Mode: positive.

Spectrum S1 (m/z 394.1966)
m/z 114.0913 999 C6H12NO+; 120.0807 264 C8H10N+; 86.0965 202 C5H12N+; 261.1588 197 C15H21N2O2+; 177.0497 171 C5H9N2O5+; 70.0654 165 C4H8N+; 72.0810 121 C4H10N+; 227.2009 97; 84.0809 67 C5H10N+; 84.0443 58 C4H6NO+; 129.1021 52 C6H13N2O+; 147.1130 51 C6H15N2O2+; 126.0548 48 C6H8NO2+; 178.0533 45; 96.0807 39; 130.0861 37; 74.0602 35; 289.1534 34.
Likely formula C19H27N3O6 ([M+H]+, ion C19H28N3O6+). This scan alone may not settle the call. RT = 100 s.
Ranked candidates for C19H27N3O6 [M+H]+: Val-Phe-Glu, CC(C)C(N)C(=O)NC(Cc1ccccc1)C(=O)NC(CCC(=O)O)C(=O)O 0.44 | none of these 0.56

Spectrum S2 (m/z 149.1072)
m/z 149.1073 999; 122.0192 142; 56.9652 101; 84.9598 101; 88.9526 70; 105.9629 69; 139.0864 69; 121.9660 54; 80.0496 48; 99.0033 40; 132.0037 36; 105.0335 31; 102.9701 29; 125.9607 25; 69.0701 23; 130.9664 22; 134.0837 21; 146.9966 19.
Low-mass fragments fit 80.0496 C5H6N+, 69.0701 C5H9+. RT = 104 s

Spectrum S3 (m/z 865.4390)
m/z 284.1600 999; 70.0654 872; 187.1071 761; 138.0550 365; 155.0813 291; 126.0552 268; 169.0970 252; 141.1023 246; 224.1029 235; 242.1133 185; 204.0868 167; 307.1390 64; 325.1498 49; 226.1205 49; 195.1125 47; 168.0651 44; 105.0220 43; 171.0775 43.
Low-mass fragments fit 169.0970 C8H13N2O2+, 155.0813 C7H11N2O2+, 141.1023 C7H13N2O+, 138.0550 C7H8NO2+, 126.0552 C6H8NO2+, 70.0654 C4H8N+. RT = 111 s

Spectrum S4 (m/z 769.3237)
m/z 126.0548 999 C6H8NO2+; 273.1342 646; 301.1292 548; 130.0651 299 C9H8N+; 159.0916 293 C10H11N2+; 84.0445 268 C4H6NO+; 138.0550 229 C7H8NO2+; 204.0872 228; 420.1906 222 C24H26N3O4+; 402.1760 164; 284.1012 147; 239.0811 135 C14H11N2O2+; 283.1187 134; 289.1169 124; 168.0650 123 C8H10NO3+; 186.0759 78 C8H12NO4+; 142.0609 76 C5H8N3O2+; 256.1080 73 C14H14N3O2+.
Best ion formula, uncertain: C33H49N6O15+. RT = 105 s

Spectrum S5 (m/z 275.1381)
m/z 188.0704 999 C11H10NO2+; 146.0599 560 C9H8NO+; 132.0807 286 C9H10N+; 275.1410 141 precursor; 144.0807 94 C10H10N+; 144.0656 80 C6H10NO3+; 229.1334 72 C14H17N2O+; 98.0599 57 C5H8NO+; 189.0738 54; 118.0650 51 C8H8N+; 158.0836 46; 257.1280 35; 170.0597 31; 155.0814 30; 86.0964 25; 121.0646 24; 114.0912 24; 245.0989 23.
[M+H]+ of C15H18N2O3; a weak lead is 3-(1H-indol-3-yl)-2-(2-methylpropanamido)propanoic acid, CC(C)C(=O)NC(Cc1c[nH]c2ccccc12)C(=O)O or something close to it. Likely class: Indoles and derivatives. RT = 94 s

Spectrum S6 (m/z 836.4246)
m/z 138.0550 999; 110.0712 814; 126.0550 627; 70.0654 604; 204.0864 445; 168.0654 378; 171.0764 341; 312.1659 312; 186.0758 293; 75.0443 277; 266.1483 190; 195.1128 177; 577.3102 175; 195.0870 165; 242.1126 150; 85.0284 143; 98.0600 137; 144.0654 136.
Low-mass fragments fit 171.0764 C7H11N2O3+, 168.0654 C8H10NO3+, 144.0654 C6H10NO3+, 138.0550 C7H8NO2+, 126.0550 C6H8NO2+, 110.0712 C5H8N3+, 98.0600 C5H8NO+, 85.0284 C4H5O2+, 75.0443 C3H7O2+, 70.0654 C4H8N+. RT = 117 s

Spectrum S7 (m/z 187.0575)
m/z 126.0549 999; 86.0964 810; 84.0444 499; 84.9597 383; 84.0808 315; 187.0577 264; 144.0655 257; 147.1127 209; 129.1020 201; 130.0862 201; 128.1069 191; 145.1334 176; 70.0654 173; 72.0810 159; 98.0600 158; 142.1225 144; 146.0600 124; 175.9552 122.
Low-mass fragments fit 84.0444 C4H6NO+. RT = 106 s

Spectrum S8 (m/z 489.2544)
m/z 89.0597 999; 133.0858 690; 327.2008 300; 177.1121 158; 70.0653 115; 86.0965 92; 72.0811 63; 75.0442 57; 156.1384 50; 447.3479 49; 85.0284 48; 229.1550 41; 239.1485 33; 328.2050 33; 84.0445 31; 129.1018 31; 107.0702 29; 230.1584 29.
Precursor loses C6H10O5 to 327.2008. Low-mass fragments fit 89.0597 C4H9O2+, 86.0965 C5H12N+, 75.0442 C3H7O2+, 72.0811 C4H10N+, 70.0653 C4H8N+. Formula candidates: C21H37N4O9+ (score 0.16, explains 88%). RT = 98 s

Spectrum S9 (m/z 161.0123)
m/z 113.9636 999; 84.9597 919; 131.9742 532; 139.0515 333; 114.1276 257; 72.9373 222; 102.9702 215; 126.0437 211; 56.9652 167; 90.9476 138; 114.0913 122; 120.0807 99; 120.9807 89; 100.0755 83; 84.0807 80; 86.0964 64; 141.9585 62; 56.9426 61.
Reads as calcium adduct ion (CaC4H9O4+). This scan alone may not settle the call. RT = 111 s

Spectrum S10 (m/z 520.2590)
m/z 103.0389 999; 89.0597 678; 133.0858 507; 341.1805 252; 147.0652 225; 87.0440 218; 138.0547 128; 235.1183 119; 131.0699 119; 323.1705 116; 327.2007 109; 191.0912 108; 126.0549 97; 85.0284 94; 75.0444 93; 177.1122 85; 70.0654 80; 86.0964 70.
Low-mass fragments fit 138.0547 C7H8NO2+, 126.0549 C6H8NO2+, 103.0389 C4H7O3+, 89.0597 C4H9O2+, 87.0440 C4H7O2+, 86.0964 C5H12N+, 85.0284 C4H5O2+, 75.0444 C3H7O2+, 70.0654 C4H8N+. Formula candidates: C20H42NO14+ (score 0.43, explains 97%). RT = 103 s

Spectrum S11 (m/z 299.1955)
m/z 156.1383 999 C9H18NO+; 89.0597 198; 116.0705 121 C5H10NO2+; 133.0858 108; 299.1956 99 precursor; 70.0653 57 C4H8N+; 283.1745 57; 86.0964 50 C5H12N+; 157.1420 32; 100.0756 28; 177.1122 28; 157.1329 27; 87.0441 23; 88.0757 21; 235.0318 15; 72.0809 15; 226.0275 15; 138.1275 13.
Best ion formula, uncertain: C15H27N2O4+. Likely class: Carboxylic acids and derivatives. RT = 96 s

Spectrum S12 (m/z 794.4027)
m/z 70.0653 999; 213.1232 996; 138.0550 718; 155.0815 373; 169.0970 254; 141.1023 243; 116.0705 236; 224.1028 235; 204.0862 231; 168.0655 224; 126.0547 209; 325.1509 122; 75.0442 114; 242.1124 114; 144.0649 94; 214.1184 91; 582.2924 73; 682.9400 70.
Low-mass fragments fit 169.0970 C8H13N2O2+, 168.0655 C8H10NO3+, 155.0815 C7H11N2O2+, 144.0649 C6H10NO3+, 141.1023 C7H13N2O+, 138.0550 C7H8NO2+, 126.0547 C6H8NO2+, 116.0705 C5H10NO2+, 75.0442 C3H7O2+, 70.0653 C4H8N+. RT = 104 s

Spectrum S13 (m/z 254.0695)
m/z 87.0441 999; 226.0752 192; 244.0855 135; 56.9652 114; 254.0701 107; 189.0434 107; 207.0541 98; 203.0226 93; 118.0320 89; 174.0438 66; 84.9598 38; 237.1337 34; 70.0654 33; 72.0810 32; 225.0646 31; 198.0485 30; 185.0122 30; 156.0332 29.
Likely metal adduct ion. RT = 97 s

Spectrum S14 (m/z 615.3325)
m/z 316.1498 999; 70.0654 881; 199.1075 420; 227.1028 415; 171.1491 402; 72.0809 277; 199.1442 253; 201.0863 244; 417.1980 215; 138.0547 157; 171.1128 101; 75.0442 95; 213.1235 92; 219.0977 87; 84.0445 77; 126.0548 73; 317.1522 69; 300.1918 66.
Low-mass fragments fit 171.1491 C9H19N2O+, 171.1128 C8H15N2O2+, 138.0547 C7H8NO2+, 126.0548 C6H8NO2+, 84.0445 C4H6NO+, 75.0442 C3H7O2+, 72.0809 C4H10N+, 70.0654 C4H8N+. RT = 110 s

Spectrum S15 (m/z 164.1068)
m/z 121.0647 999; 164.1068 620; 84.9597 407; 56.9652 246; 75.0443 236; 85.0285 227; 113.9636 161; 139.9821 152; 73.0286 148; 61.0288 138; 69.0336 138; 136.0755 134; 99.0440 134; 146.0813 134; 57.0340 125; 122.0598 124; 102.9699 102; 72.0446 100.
Likely formula C10H13NO ([M+H]+, ion C10H14NO+). RT = 112 s

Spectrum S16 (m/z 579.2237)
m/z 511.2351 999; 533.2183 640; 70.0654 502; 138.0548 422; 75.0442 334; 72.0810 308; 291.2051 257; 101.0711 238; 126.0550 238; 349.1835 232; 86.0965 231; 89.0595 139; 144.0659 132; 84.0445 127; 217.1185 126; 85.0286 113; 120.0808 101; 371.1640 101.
Precursor loses CH2O2 to 533.2183. Low-mass fragments fit 144.0659 C6H10NO3+, 138.0548 C7H8NO2+, 126.0550 C6H8NO2+, 120.0808 C8H10N+, 101.0711 C4H9N2O+, 89.0595 C4H9O2+, 86.0965 C5H12N+, 85.0286 C4H5O2+, 84.0445 C4H6NO+, 75.0442 C3H7O2+, 72.0810 C4H10N+, 70.0654 C4H8N+. Formula candidates: C33H31N4O6+ (score 0.14, explains 100%). RT = 109 s

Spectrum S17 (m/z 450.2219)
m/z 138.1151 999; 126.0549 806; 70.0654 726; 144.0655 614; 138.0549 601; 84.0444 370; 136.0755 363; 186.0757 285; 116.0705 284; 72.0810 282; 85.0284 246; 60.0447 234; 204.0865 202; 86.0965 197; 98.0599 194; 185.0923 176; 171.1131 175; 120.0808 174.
Low-mass fragments fit 171.1131 C8H15N2O2+, 144.0655 C6H10NO3+, 138.0549 C7H8NO2+, 136.0755 C8H10NO+, 126.0549 C6H8NO2+, 120.0808 C8H10N+, 116.0705 C5H10NO2+, 98.0599 C5H8NO+, 86.0965 C5H12N+, 85.0284 C4H5O2+, 84.0444 C4H6NO+, 72.0810 C4H10N+, 70.0654 C4H8N+, 60.0447 C2H6NO+. Formula candidates: C22H32N3O7+ (score 0.09, explains 100%). RT = 100 s

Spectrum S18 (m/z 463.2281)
m/z 445.2184 999 C20H33N2O9+; 188.0914 792 C8H14NO4+; 283.1642 692 C14H23N2O4+; 140.1068 592 C8H14NO+; 172.0970 505 C8H14NO3+; 112.0757 451 C6H10NO+; 86.0964 385 C5H12N+; 301.1751 353 C14H25N2O5+; 72.0810 351 C4H10N+; 190.1068 294 C8H16NO4+; 70.0655 254 C4H8N+; 126.0551 192 C6H8NO2+; 138.0551 184 C7H8NO2+; 157.1340 175 C8H17N2O+; 56.0501 170 C3H6N+; 154.0867 157 C8H12NO2+; 173.1282 101 C8H17N2O2+; 122.0964 92 C8H12N+.
Best ion formula, uncertain: C20H35N2O10+. RT = 104 s

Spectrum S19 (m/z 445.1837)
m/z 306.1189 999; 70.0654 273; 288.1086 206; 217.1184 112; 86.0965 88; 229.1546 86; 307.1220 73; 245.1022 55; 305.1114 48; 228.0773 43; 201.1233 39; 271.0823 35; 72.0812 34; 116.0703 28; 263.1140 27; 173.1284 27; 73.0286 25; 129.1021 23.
Low-mass fragments fit 86.0965 C5H12N+, 70.0654 C4H8N+. RT = 102 s

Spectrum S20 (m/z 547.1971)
m/z 547.1966 999 precursor; 70.0654 546 C4H8N+; 229.1544 484; 385.1445 391 C18H21N6O2S+; 86.0965 156 C5H12N+; 230.1576 136; 138.0548 116 C7H8NO2+; 72.0810 115 C4H10N+; 126.0547 89 C6H8NO2+; 144.0655 68 C6H10NO3+; 85.0282 66 C4H5O2+; 84.0445 61 C4H6NO+; 74.0601 54 C3H8NO+; 199.0706 54; 173.1287 48 C8H17N2O2+; 75.0442 29 C3H7O2+; 127.0863 29 C6H11N2O+; 173.0917 27 C7H13N2O3+.
Best ion formula, uncertain: C25H27N10O3S+. RT = 115 s

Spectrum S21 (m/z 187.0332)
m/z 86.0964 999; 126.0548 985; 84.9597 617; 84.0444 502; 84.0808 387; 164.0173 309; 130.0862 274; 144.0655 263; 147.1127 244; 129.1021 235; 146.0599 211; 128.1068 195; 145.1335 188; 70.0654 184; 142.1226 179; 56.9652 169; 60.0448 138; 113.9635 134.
Low-mass fragments fit 84.0444 C4H6NO+, 60.0448 C2H6NO+. RT = 99 s

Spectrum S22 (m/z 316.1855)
m/z 116.0705 999 C5H10NO2+; 173.1283 580 C8H17N2O2+; 86.0964 418 C5H12N+; 72.0810 213 C4H10N+; 70.0653 212 C4H8N+; 171.1490 133 C9H19N2O+; 87.0440 127 C4H7O2+; 201.1232 87 C9H17N2O3+; 199.1802 69 C11H23N2O+; 87.0552 59 C3H7N2O+; 199.1439 48 C10H19N2O2+; 60.0448 44 C2H6NO+; 105.0698 37; 128.1069 31; 175.0963 30; 121.0646 30; 117.0738 28; 227.1752 24.
[M+H]+ of C14H25N3O5; a weak lead is Ser-Leu-Pro, CC(C)CC(NC(=O)C(N)CO)C(=O)N1CCCC1C(=O)O or something close to it. Likely class: Carboxylic acids and derivatives. RT = 95 s.
Ranked candidates for C14H25N3O5 [M+H]+: Ser-Ile-Pro, CCC(C)C(NC(=O)C(N)CO)C(=O)N1CCCC1C(=O)O 0.17 | Ser-Leu-Pro, CC(C)CC(NC(=O)C(N)CO)C(=O)N1CCCC1C(=O)O 0.05 | Ile-Ser-Pro, CCC(C)C(N)C(=O)NC(CO)C(=O)N1CCCC1C(=O)O 0.05 | none of these 0.73

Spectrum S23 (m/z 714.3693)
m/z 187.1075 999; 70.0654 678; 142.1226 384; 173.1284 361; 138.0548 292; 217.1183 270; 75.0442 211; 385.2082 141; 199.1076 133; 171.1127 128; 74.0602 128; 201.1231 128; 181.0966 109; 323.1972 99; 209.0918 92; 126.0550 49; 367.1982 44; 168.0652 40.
Low-mass fragments fit 173.1284 C8H17N2O2+, 171.1127 C8H15N2O2+, 142.1226 C8H16NO+, 138.0548 C7H8NO2+, 75.0442 C3H7O2+, 74.0602 C3H8NO+, 70.0654 C4H8N+. RT = 102 s

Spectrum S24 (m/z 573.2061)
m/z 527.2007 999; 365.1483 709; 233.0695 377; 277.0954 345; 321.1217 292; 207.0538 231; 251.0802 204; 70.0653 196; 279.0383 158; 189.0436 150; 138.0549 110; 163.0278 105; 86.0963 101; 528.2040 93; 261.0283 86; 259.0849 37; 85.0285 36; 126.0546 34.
Precursor loses CH2O2 to 527.2007. Low-mass fragments fit 138.0549 C7H8NO2+, 86.0963 C5H12N+, 70.0653 C4H8N+. RT = 96 s

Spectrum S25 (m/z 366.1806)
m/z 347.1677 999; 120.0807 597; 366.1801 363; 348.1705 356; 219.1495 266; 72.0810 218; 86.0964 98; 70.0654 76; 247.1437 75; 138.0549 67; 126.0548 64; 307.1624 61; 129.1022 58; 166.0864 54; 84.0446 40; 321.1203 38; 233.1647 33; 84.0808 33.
Low-mass fragments fit 138.0549 C7H8NO2+, 129.1022 C6H13N2O+, 126.0548 C6H8NO2+, 120.0807 C8H10N+, 86.0964 C5H12N+, 72.0810 C4H10N+, 70.0654 C4H8N+. RT = 104 s

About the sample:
Species: Homo sapiens
Acquired on: Q Exactive
Study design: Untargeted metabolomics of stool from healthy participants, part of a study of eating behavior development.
Extract: ethanol-water (9:1)
Clinical group: healthy
Material: stool
Method: C18 RP-UHPLC, Q Exactive, positive mode
Study: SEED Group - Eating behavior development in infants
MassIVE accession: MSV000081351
